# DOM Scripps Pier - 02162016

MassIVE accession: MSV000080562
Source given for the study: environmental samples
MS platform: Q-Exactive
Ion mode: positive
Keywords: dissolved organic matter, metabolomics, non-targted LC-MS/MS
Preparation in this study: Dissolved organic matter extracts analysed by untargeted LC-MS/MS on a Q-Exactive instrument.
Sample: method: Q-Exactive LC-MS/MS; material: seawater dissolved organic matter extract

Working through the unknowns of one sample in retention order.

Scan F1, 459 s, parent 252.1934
strong (>30%): 252.1931 [precursor]
medium (5-30%): 104.1071 [C5H14NO+ (loss of C8H13NaO)]
weak (<5%): 89.0601 234.1535 235.2242 246.0704
What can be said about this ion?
Ion C13H27NNaO2+, likely [M+Na]+ of C13H27NO2; structure open. This ion alone may not settle the call.

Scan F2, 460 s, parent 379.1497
strong (>30%): 115.0755 [C6H11O2+] 265.0811 [C8H19NaO6P+ (loss of C6H10O2)]
medium (5-30%): 146.9820 [C2H5NaO4P+]
Identity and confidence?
Ion C14H29NaO8P+, likely [M+Na]+ of C14H29O8P; structure open.

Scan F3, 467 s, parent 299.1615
strong (>30%): 98.9843 [H4O4P+] 143.0107 [C2H8O5P+ (loss of C10H20O)] 243.0999 [C8H20O6P+ (loss of C4H8)] 299.1629 [precursor]
medium (5-30%): 83.0858 [C6H11+] 95.0858 [C7H11+] 101.0961 [C6H13O+ (loss of C6H15O5P)] 125.0001 [C2H6O4P+ (loss of C10H22O2)] 199.0731 [C6H16O5P+ (loss of C6H12O)] 225.1254 [C9H22O4P+ (loss of C3H6O2)]
weak (<5%): 78.0143 81.0698 [C6H9+] 97.0649 108.9167 109.1012 [C8H13+ (loss of C4H15O6P)] 135.0810 137.0968 147.1171 157.1019 [C12H13+ (loss of H15O6P)] 235.1830 253.1606 263.1643
Which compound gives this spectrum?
Tentatively Bis(2-butoxyethyl) hydrogen phosphate, CCCCOCCOP(=O)(O)OCCOCCCC or a related isomer (C12H27O6P, [M+H]+). Likely class: Organic phosphoric acids and derivatives.
Ranked candidates for C12H27O6P [M+H]+: 0.14 Bis(2-butoxyethyl) hydrogen phosphate, CCCCOCCOP(=O)(O)OCCOCCCC; 0.86 other

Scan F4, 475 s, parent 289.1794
strong (>30%): 90.9769 109.0650 [C7H9O+ (loss of C11H16O2)] 151.0756 [C9H11O2+ (loss of C9H14O)] 271.1686 [C18H23O2+ (loss of H2O)] 289.1796 [precursor]
medium (5-30%): 81.0701 [C6H9+] 93.0699 [C7H9+ (loss of C11H16O3)] 95.0492 [C6H7O+ (loss of C12H18O2)] 105.0701 [C8H9+ (loss of C10H16O3)] 107.0857 [C8H11+ (loss of C10H14O3)] 109.1012 [C8H13+ (loss of C10H12O3)] 115.0760 [C6H11O2+ (loss of C12H14O)] 119.0856 [C9H11+ (loss of C9H14O3)] 121.0646 [C8H9O+ (loss of C10H16O2)] 124.0871 137.0963 [C9H13O+ (loss of C9H12O2)] 145.1027 147.1180 [C11H15+ (loss of C7H10O3)] 159.0810 [C11H11O+ (loss of C7H14O2)] 166.0975 213.1281 [C15H17O+ (loss of C3H8O2)] 220.9349 225.1281 [C16H17O+ (loss of C2H8O2)] 229.1237 [C15H17O2+ (loss of C3H8O)] 229.1582 [C16H21O+ (loss of C2H4O2)] 233.1179 [C14H17O3+ (loss of C4H8)] 243.1386 [C16H19O2+ (loss of C2H6O)] 271.1324
Best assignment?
Tentative composition C18H25O3+.

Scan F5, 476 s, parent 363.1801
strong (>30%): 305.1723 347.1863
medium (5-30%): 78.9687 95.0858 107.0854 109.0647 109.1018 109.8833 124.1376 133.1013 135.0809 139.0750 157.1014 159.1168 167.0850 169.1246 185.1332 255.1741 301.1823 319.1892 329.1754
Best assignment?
Tentative composition C20H27O6+.

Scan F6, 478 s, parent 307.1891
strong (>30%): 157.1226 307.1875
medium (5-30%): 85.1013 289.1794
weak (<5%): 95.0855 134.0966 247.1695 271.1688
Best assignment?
Mass differences fit H2O to 289.1794. Formula candidates: C18H27O4+, score 0.85. Assuming C18H27O4+: assigned ions: 289.1794 C18H25O3+, 157.1226 C9H17O2+, 85.1013 C6H13+.

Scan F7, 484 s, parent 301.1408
strong (>30%): 301.1413 [precursor]
medium (5-30%): 81.0703 [C6H9+] 85.8873 93.0703 [C7H9+] 95.0495 [C6H7O+] 95.0855 [C7H11+] 105.0702 [C8H9+ (loss of C8H13NaO4)] 107.0859 [C8H11+ (loss of C8H11NaO4)] 109.1011 [C8H13+ (loss of C8H9NaO4)] 113.0595 [C6H9O2+ (loss of C10H13NaO2)] 119.0860 [C9H11+ (loss of C7H11NaO4)] 195.1167 [C15H15+ (loss of CH7NaO4)] 201.1635 237.1831 245.0710 255.1363 [C15H20NaO2+ (loss of CH2O2)] 256.2049 283.1295 283.1688
Best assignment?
Tentative composition C16H22NaO4+.

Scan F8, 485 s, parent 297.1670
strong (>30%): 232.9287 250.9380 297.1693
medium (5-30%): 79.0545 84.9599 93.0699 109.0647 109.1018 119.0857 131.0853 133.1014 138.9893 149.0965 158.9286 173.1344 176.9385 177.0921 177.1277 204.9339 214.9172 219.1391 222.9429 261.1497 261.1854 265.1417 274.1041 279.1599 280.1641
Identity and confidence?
Reads as inorganic or metal-containing ion.

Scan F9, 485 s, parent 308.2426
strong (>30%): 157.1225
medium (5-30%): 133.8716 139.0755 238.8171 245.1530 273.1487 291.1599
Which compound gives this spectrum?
Formula candidates: C15H34NO5+, score 0.19.

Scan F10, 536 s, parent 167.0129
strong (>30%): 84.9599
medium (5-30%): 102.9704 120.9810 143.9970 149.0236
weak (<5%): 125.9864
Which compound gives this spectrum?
Reads as inorganic or metal-containing ion.

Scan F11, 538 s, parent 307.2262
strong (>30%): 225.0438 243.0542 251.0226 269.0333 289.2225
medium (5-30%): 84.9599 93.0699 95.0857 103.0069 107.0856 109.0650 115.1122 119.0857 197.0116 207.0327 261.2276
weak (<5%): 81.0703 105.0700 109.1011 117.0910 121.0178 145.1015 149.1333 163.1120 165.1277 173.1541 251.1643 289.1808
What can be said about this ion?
Low-mass fragments fit 119.0857 C9H11+, 115.1122 C7H15O+, 109.0650 C7H9O+, 107.0856 C8H11+, 95.0857 C7H11+, 93.0699 C7H9+.

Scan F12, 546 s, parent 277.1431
strong (>30%): 231.1378 [C15H19O2+ (loss of CH2O2)] 235.1696 259.1325 [C16H19O3+ (loss of H2O)] 277.1431 [precursor]
medium (5-30%): 83.0492 [C5H7O+ (loss of C11H14O3)] 95.0492 [C6H7O+ (loss of C10H14O3)] 107.0857 [C8H11+ (loss of C8H10O4)] 121.1011 [C9H13+ (loss of C7H8O4)] 131.0855 [C10H11+ (loss of C6H10O4)] 139.0753 [C8H11O2+ (loss of C8H10O2)] 143.0860 [C11H11+ (loss of C5H10O4)] 151.0759 [C9H11O2+ (loss of C7H10O2)] 157.0496 [C7H9O4+ (loss of C9H12)] 157.1012 [C12H13+ (loss of C4H8O4)] 165.0908 [C10H13O2+ (loss of C6H8O2)] 175.1121 [C12H15O+ (loss of C4H6O3)] 177.0919 [C11H13O2+ (loss of C5H8O2)] 189.0914 [C12H13O2+ (loss of C4H8O2)] 189.1281 [C13H17O+ (loss of C3H4O3)] 199.1119 [C14H15O+ (loss of C2H6O3)] 203.1066 [C13H15O2+ (loss of C3H6O2)] 203.1438 [C14H19O+ (loss of C2H2O3)] 213.1279 [C15H17O+ (loss of CH2O2 + H2O)] 215.1079 [C14H15O2+ (loss of C2H6O2)] 217.1229 [C14H17O2+ (loss of C2H4O2)] 241.1220 [C16H17O2+ (loss of 2 H2O)] 249.1855 259.1685
Which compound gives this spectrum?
Ion formula C16H21O4+; adduct and structure open.

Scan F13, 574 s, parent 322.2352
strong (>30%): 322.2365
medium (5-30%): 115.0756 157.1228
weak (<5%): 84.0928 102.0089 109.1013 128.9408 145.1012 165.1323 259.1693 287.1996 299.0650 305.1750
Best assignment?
Low-mass fragments fit 157.1228 C9H17O2+, 115.0756 C6H11O2+, 109.1013 C8H13+.

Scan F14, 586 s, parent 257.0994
strong (>30%): 147.1170 165.1276 240.0970 [C16H16S+•] 257.0992 [precursor]
medium (5-30%): 81.0702 [C6H9+ (loss of C10H8OS)] 91.0544 [C7H7+ (loss of C9H10OS)] 95.0859 [C7H11+ (loss of C9H6OS)] 105.0701 [C8H9+ (loss of C8H8OS)] 119.0858 [C9H11+ (loss of C7H6OS)] 121.1015 [C9H13+ (loss of C7H4OS)] 123.1171 193.1222 211.0577 [C14H11S+ (loss of C2H6O)] 211.1696 225.0739 [C15H13S+ (loss of CH4O)]
weak (<5%): 83.0856 [C6H11+ (loss of C10H6OS)] 93.0700 [C7H9+ (loss of C9H8OS)] 107.0858 109.1011 239.1421
Best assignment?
Ion C16H17OS+, likely [M+H]+ of C16H16OS; structure open. A better scan would help confirm this.

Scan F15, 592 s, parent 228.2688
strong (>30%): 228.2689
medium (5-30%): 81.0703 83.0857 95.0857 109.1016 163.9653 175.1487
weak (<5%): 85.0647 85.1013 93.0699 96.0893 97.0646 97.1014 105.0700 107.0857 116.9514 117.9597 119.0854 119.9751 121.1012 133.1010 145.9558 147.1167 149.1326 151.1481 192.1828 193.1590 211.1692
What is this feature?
Tentative composition C15H34N+.

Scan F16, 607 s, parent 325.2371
strong (>30%): 157.1226 [C9H17O2+ (loss of C10H16O2)] 165.1278 [C11H17O+ (loss of C8H16O3)] 209.1176 [C12H17O3+ (loss of C7H16O)] 237.1124
medium (5-30%): 81.0701 [C6H9+] 83.0858 [C6H11+] 93.0698 [C7H9+] 95.0854 [C7H11+] 99.0805 [C6H11O+] 107.0855 [C8H11+] 109.1013 [C8H13+] 111.0442 [C6H7O2+] 121.1010 [C9H13+] 153.0547 [C8H9O3+ (loss of C11H24O)] 173.1327 [C13H17+ (loss of C6H16O4)] 269.1378 289.2150 293.1745 307.2281 [C19H31O3+ (loss of H2O)] 307.2589 308.2949 325.2349 [precursor]
weak (<5%): 97.1011 [C7H13+] 119.0859 [C9H11+] 131.0855 [C10H11+ (loss of C9H22O4)] 149.0960 [C10H13O+ (loss of C9H20O3)] 149.1328 [C11H17+ (loss of C8H16O4)] 271.2059 [C19H27O+ (loss of 3 H2O)]
Annotation?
Ion C19H33O4+, likely [M+H]+ of C19H32O4; structure open.

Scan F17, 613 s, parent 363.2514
strong (>30%): 149.0238 [C8H5O3+] 363.2527 [precursor]
weak (<5%): 81.0703 [C6H9+] 83.0857 [C6H11+] 90.9767 91.1221 95.0856 [C7H11+] 95.9922 99.0805 [C6H11O+] 103.0929 107.0856 [C8H11+] 109.1017 [C8H13+] 121.1016 [C9H13+] 135.1177 [C10H15+] 138.0236 145.1019 [C11H13+] 147.1175 [C11H15+] 155.1070 [C9H15O2+] 159.1168 [C12H15+] 161.1320 [C12H17+] 179.1047 277.1804 [C17H25O3+ (loss of C5H10O)] 327.2340 [C22H31O2+ (loss of 2 H2O)] 345.2427 [C22H33O3+ (loss of H2O)] 345.7359
Best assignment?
Ion C22H35O4+, likely [M+H]+ of C22H34O4; structure open. A better scan would help confirm this.

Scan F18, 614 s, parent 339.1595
strong (>30%): 91.0544 [C7H7+] 105.0700 [C8H9+] 143.0858 [C11H11+ (loss of C10H12O4)] 221.1329 [C17H17+ (loss of C4H6O4)] 293.1170 [C19H17O3+ (loss of C2H6O)]
medium (5-30%): 81.0702 [C6H9+] 95.0857 [C7H11+] 109.1015 [C8H13+] 123.1172 [C9H15+] 171.0809 [C12H11O+ (loss of C9H12O3)] 221.0967 [C16H13O+ (loss of C5H10O3)] 229.1022 [C18H13+ (loss of C3H10O4)] 231.1168 [C18H15+ (loss of C3H8O4)] 247.1132 [C18H15O+ (loss of C3H8O3)] 275.1073 [C19H15O2+ (loss of C2H8O2)] 303.2296 321.2432
weak (<5%): 97.0650 107.0859 111.0442 121.1011 123.0808 129.0702 216.0942 219.1173 233.0586 249.1280 322.2445
Which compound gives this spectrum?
Ion C21H23O4+, likely [M+H]+ of C21H22O4; structure open.

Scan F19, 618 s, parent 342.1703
strong (>30%): 179.0857 [C14H11+ (loss of C6H13NO4)] 207.1171 [C16H15+ (loss of C4H9NO4)] 223.0758 [C15H11O2+ (loss of C5H13NO2)] 233.0600 251.0704 251.1070 [C17H15O2+ (loss of C3H9NO2)] 279.1014 [C18H15O3+ (loss of C2H9NO)]
medium (5-30%): 167.0858 [C13H11+ (loss of C7H13NO4)] 178.0777 195.0807 [C14H11O+ (loss of C6H13NO3)] 205.0650 293.2109 325.1433 [C20H21O4+ (loss of NH3)]
weak (<5%): 105.0337 129.0700 165.0700 [C13H9+ (loss of C7H15NO4)] 289.2160 307.2263
What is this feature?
Ion C20H24NO4+, likely [M+NH4]+ of C20H20O4; structure open.
Ranked candidates for C20H20O4 [M+NH4]+: 0.50 diethyl (E)-2,3-diphenylbut-2-enedioate, CCOC(=O)C(=C(C(=O)OCC)c1ccccc1)c1ccccc1; 0.03 diethyl 9,10-dihydrophenanthrene-4,5-dicarboxylate, CCOC(=O)c1cccc2c1-c1c(cccc1C(=O)OCC)CC2; 0.47 other
